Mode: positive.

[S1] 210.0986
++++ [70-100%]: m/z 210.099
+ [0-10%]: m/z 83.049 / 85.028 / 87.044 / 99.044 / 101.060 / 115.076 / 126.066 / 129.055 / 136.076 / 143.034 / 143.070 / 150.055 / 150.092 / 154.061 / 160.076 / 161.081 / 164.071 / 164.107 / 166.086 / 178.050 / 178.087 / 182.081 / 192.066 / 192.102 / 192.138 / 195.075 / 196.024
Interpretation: Ion formula probably C8H12N5O2+. This spectrum alone may not be enough to confirm it. Observed at 6.8 min.

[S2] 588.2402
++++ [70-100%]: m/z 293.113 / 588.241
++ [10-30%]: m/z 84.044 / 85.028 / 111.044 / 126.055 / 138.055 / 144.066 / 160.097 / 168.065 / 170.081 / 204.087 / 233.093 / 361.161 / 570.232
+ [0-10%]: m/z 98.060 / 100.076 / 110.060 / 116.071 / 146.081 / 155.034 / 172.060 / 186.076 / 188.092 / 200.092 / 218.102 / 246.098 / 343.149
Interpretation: Fragments with one fitting formula: 172.060 C7H10NO4+, 170.081 C8H12NO3+, 168.065 C8H10NO3+, 160.097 C7H14NO3+, 146.081 C6H12NO3+, 144.066 C6H10NO3+, 138.055 C7H8NO2+, 126.055 C6H8NO2+, 116.071 C5H10NO2+, 111.044 C6H7O2+, 110.060 C6H8NO+, 100.076 C5H10NO+, 98.060 C5H8NO+, 85.028 C4H5O2+, 84.044 C4H6NO+. Tentative formulas, best first: C25H38N3O13+ (score 0.46, explains 94%). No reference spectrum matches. Observed at 6.8 min.

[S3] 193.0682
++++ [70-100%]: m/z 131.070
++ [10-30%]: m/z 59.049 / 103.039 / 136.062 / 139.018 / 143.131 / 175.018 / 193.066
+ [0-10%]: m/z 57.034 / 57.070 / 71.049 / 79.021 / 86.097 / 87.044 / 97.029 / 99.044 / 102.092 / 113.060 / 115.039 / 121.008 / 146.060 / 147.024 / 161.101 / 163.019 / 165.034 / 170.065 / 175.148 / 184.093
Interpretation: Fragments with one fitting formula: 57.034 C3H5O+. No formula scored well. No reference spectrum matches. Observed at 6.6 min.

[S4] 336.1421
++++ [70-100%]: m/z 336.142 [C15H23NNaO6+ precursor]
+ [0-10%]: m/z 102.055 [C4H8NO2+] / 110.060 [C6H8NO+] / 127.039 [C6H7O3+] / 130.086 [C6H12NO2+] / 142.086 [C7H12NO2+] / 144.065 [C6H10NO3+] / 146.081 [C6H12NO3+] / 160.097 [C7H14NO3+] / 162.112 [C7H16NO3+] / 174.076 [C7H12NO4+] / 174.113 [C8H16NO3+] / 176.091 [C7H14NO4+] / 215.145 / 237.088 / 247.108 / 267.115 / 272.171 / 274.105 [C13H17NNaO4+ (C2H6O2 lost)] / 274.124 / 281.113 / 290.119 / 304.116 [C14H19NNaO5+ (CH4O lost)] / 306.131 [C14H21NNaO5+ (CH2O lost)] / 313.121 / 313.139 / 318.019 / 318.151
Interpretation: Ion formula probably C15H23NNaO6+. Another ion of the same compound would help confirm this. Observed at 6.7 min.

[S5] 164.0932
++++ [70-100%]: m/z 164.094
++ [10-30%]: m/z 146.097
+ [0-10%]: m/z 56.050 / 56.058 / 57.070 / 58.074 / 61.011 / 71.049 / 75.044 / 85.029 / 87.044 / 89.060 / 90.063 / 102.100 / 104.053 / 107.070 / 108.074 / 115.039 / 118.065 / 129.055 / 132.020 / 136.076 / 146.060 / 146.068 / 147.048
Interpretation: Precursor loses H2O + NH3 to 129.055. Fragments with one fitting formula: 136.076 C8H10NO+, 118.065 C8H8N+, 107.070 C4H11O3+, 89.060 C4H9O2+, 87.044 C4H7O2+, 75.044 C3H7O2+, 71.049 C4H7O+, 57.070 C4H9+, 56.050 C3H6N+. Commonly read as 89.060 (polyethylene glycol unit), though other structures fit. No formula scored well. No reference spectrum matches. Observed at 6.8 min.

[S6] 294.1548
++++ [70-100%]: m/z 201.066 / 244.118 [C11H18NO5+ (CH6O2 lost)] / 262.129 [C11H20NO6+ (CH4O lost)]
+++ [30-70%]: m/z 70.065 [C4H8N+] / 86.096 [C5H12N+] / 102.055 [C4H8NO2+] / 136.076 [C8H10NO+] / 138.055 [C7H8NO2+] / 144.066 [C6H10NO3+] / 164.071 [C9H10NO2+] / 224.092 [C11H14NO4+ (CH10O3 lost)] / 232.096 / 248.108 / 259.130 / 262.106 / 264.122 / 271.111 / 276.123 / 276.144 [C12H22NO6+ (H2O lost)] / 276.160
++ [10-30%]: m/z 84.081 [C5H10N+] / 152.071 [C8H10NO2+] / 182.082 [C9H12NO3+] / 186.076 / 212.092 [C10H14NO4+ (C2H10O3 lost)] / 226.108 [C11H16NO4+ (CH8O3 lost)] / 239.103 / 276.087
Interpretation: Ion formula probably C12H24NO7+. Observed at 6.8 min.
Possible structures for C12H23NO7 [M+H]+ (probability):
COC1OC(CO)C(O)C(O)C1CC1NCC(O)C1O (0.20)
not listed (0.80)

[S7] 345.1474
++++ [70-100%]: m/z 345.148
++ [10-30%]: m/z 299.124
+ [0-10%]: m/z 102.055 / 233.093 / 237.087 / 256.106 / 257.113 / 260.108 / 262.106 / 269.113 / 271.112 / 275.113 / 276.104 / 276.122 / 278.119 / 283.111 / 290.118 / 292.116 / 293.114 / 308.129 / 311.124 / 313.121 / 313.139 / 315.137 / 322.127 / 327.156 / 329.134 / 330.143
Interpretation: Precursor loses CH2O to 315.137, CH4O to 313.121. Fragments with one fitting formula: 102.055 C4H8NO2+. No formula scored well. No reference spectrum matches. Observed at 6.6 min.

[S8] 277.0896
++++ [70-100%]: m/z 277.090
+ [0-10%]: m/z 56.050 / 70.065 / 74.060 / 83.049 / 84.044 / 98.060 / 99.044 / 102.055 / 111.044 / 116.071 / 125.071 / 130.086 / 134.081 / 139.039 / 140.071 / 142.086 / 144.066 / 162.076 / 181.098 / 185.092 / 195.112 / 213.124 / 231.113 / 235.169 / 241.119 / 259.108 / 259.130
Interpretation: Fragments with one fitting formula: 144.066 C6H10NO3+, 142.086 C7H12NO2+, 140.071 C7H10NO2+, 139.039 C7H7O3+, 134.081 C5H12NO3+, 130.086 C6H12NO2+, 125.071 C6H9N2O+, 116.071 C5H10NO2+, 111.044 C6H7O2+, 102.055 C4H8NO2+, 99.044 C5H7O2+, 98.060 C5H8NO+, 84.044 C4H6NO+, 83.049 C5H7O+, 74.060 C3H8NO+, 70.065 C4H8N+, 56.050 C3H6N+. Commonly read as 84.044 (glutamate or glutamine fragment), 70.065 (proline immonium), though other structures fit. No formula scored well. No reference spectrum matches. Observed at 6.6 min.

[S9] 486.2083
++++ [70-100%]: m/z 223.108 [C11H15N2O3+] / 486.209 [C21H32N3O10+ precursor]
+++ [30-70%]: m/z 468.198 [C21H30N3O9+ (H2O lost)]
++ [10-30%]: m/z 163.087 [C9H11N2O+] / 208.085 [C10H12N2O3+•] / 241.119 [C11H17N2O4+] / 259.129 [C11H19N2O5+] / 418.161 [C20H24N3O7+ (CH8O3 lost)] / 450.188 [C21H28N3O8+ (2 H2O lost)]
+ [0-10%]: m/z 84.045 [C4H6NO+] / 110.060 [C6H8NO+] / 126.055 [C6H8NO2+] / 128.071 [C6H10NO2+] / 138.055 / 144.066 / 146.081 [C6H12NO3+] / 152.071 / 160.097 [C7H14NO3+] / 162.076 [C6H12NO4+] / 221.093 [C11H13N2O3+] / 222.076 [C11H12NO4+] / 224.092 [C11H14NO4+] / 227.103 [C10H15N2O4+] / 238.108 [C12H16NO4+] / 245.113 [C10H17N2O5+] / 246.098 / 386.194 / 453.175
Interpretation: Ion formula probably C21H32N3O10+. Observed at 6.7 min.

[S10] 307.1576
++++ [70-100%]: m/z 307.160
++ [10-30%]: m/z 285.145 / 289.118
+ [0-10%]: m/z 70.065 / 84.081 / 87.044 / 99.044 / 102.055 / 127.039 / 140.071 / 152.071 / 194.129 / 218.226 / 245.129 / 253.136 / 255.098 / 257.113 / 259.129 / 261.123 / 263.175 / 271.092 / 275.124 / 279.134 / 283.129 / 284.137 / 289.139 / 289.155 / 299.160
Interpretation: Fragments with one fitting formula: 102.055 C4H8NO2+, 99.044 C5H7O2+, 87.044 C4H7O2+, 84.081 C5H10N+, 70.065 C4H8N+. Commonly read as 70.065 (proline immonium), though other structures fit. No formula scored well. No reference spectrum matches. Observed at 6.7 min.

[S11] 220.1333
++++ [70-100%]: m/z 220.134 [C13H18NO2+ precursor]
++ [10-30%]: m/z 128.071 [C6H10NO2+ (C7H8 lost)] / 170.081 / 188.092
+ [0-10%]: m/z 60.045 [C2H6NO+] / 80.026 / 82.065 [C5H8N+] / 83.049 [C5H7O+] / 84.045 [C4H6NO+] / 85.029 [C4H5O2+] / 86.060 [C4H8NO+] / 88.076 [C4H10NO+] / 110.060 [C6H8NO+] / 111.044 [C6H7O2+] / 112.076 [C6H10NO+] / 113.060 [C6H9O2+] / 120.058 [C8H8O+•] / 126.055 [C6H8NO2+ (C7H10 lost)] / 129.055 / 132.102 [C6H14NO2+ (C7H4 lost)] / 138.092 [C8H12NO+ (C5H6O lost)] / 146.081 / 152.071 [C8H10NO2+ (C5H8 lost)] / 156.102 [C8H14NO2+ (C5H4 lost)] / 160.097 / 188.128 / 202.107 / 202.123 [C13H16NO+ (H2O lost)]
Interpretation: Likely formula C13H17NO2 ([M+H]+, ion C13H18NO2+). Observed at 6.8 min.

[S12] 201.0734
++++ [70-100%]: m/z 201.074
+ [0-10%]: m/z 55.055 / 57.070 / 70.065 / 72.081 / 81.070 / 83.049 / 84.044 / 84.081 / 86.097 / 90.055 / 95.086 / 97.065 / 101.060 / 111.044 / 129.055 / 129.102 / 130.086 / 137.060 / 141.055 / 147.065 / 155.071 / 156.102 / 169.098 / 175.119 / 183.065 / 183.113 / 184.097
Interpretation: Fragments with one fitting formula: 147.065 C6H11O4+, 129.055 C6H9O3+, 101.060 C5H9O2+, 90.055 C3H8NO2+, 84.044 C4H6NO+, 70.065 C4H8N+, 57.070 C4H9+, 55.055 C4H7+. Commonly read as 84.044 (glutamate or glutamine fragment), 70.065 (proline immonium), though other structures fit. No formula scored well. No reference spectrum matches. Observed at 6.8 min.

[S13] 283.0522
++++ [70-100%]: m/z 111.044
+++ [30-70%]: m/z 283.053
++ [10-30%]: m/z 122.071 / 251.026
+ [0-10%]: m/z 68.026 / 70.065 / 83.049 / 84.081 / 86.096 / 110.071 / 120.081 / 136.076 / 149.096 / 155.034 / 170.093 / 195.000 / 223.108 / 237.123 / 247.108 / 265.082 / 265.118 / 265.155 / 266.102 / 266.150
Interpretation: Precursor loses CH4O to 251.026. No formula scored well. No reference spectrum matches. Observed at 6.7 min.

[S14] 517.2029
++++ [70-100%]: m/z 517.203 [C22H33N2O12+ precursor]
++ [10-30%]: m/z 347.145 [C14H23N2O8+]
+ [0-10%]: m/z 84.044 [C4H6NO+] / 85.028 [C4H5O2+] / 95.049 [C6H7O+] / 98.060 [C5H8NO+] / 99.044 [C5H7O2+] / 110.060 [C6H8NO+] / 111.044 [C6H7O2+] / 126.055 [C6H8NO2+] / 127.039 [C6H7O3+] / 128.071 [C6H10NO2+] / 138.055 [C7H8NO2+] / 144.065 [C6H10NO3+] / 145.050 [C6H9O4+] / 146.081 [C6H12NO3+] / 152.071 [C8H10NO2+] / 153.055 [C8H9O3+] / 154.050 [C7H8NO3+] / 155.034 [C7H7O4+] / 160.097 [C7H14NO3+] / 167.070 [C9H11O3+] / 168.066 [C8H10NO3+] / 169.097 [C8H13N2O2+] / 186.077 [C8H12NO4+] / 255.097 [C11H15N2O5+] / 314.109 [C10H20NO10+] / 445.181 [C19H29N2O10+ (C3H4O2 lost)]
Interpretation: Ion formula probably C22H33N2O12+. Observed at 6.7 min.

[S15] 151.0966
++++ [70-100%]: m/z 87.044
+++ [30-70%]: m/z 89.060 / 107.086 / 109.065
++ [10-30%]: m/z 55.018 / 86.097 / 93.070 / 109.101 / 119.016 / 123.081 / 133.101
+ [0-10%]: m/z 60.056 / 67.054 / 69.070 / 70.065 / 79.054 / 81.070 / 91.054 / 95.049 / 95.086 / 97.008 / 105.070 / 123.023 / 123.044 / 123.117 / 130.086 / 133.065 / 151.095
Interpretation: Fragments with one fitting formula: 89.060 C4H9O2+, 86.097 C5H12N+. Commonly read as 89.060 (polyethylene glycol unit), though other structures fit. No formula scored well. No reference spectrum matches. Observed at 6.8 min.

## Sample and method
Source given for the study: environmental samples
Material: algae extract 45% in marine DOM
Extract: PPL solid-phase extraction
Method: laboratory 24
Data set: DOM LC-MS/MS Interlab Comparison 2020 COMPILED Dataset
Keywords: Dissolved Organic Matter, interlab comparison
